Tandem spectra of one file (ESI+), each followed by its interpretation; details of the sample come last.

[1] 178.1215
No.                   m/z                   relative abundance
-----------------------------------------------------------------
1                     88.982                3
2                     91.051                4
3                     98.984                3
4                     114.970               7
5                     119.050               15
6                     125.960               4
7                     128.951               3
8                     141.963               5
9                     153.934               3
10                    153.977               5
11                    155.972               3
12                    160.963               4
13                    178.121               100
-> Composition C11H16NO+; not identified further. A better scan would help confirm this. tR 118 s.

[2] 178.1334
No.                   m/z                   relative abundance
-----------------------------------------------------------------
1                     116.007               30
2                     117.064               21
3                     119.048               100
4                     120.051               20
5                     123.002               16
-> Best ion formula, uncertain: C10H16N3+. tR 149 s.

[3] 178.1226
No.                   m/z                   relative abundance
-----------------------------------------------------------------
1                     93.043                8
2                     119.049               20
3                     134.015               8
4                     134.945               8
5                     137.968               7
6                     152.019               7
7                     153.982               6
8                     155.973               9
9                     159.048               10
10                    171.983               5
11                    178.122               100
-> Best ion formula, uncertain: C11H16NO+. tR 207 s.

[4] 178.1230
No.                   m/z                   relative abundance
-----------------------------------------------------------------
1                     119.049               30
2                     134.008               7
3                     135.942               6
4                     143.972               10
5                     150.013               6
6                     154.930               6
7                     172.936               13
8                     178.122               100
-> Best ion formula, uncertain: C11H16NO+. tR 238 s.

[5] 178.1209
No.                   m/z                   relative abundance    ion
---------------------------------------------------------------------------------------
1                     119.046               44                    C6H8NaO+ (C3H9N lost)
2                     149.010               6
3                     152.022               5
4                     154.937               6
5                     155.010               5
6                     159.081               10
7                     172.953               7
8                     178.121               100                   C9H17NNaO+ (precursor)
-> Best ion formula, uncertain: C9H17NNaO+. A better scan would help confirm this. tR 260 s.

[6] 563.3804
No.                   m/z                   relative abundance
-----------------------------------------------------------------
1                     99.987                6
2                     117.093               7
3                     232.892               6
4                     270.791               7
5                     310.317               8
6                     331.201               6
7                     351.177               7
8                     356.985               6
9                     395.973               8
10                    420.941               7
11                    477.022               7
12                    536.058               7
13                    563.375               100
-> Best ion formula, uncertain: C27H56NaO10+. Another ion of the same compound would help confirm this. tR 279 s.

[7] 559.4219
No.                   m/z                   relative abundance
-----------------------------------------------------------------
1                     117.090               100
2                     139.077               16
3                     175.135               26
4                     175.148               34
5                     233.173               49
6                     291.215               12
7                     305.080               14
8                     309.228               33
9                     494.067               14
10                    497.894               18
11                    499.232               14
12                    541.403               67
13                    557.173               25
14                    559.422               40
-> Unknown. tR 282 s.

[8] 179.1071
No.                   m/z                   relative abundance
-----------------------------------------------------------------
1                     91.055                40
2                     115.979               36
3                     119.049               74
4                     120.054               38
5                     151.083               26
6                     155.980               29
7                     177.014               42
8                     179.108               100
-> Ion C11H15O2+, likely [M+H]+ of C11H14O2; structure open. tR 284 s.

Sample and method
Acquired on: maXis
Study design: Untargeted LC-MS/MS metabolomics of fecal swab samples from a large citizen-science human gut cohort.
This injection: run type: blank
Data set: AmericanGut3K dataset
Tags: Fecal
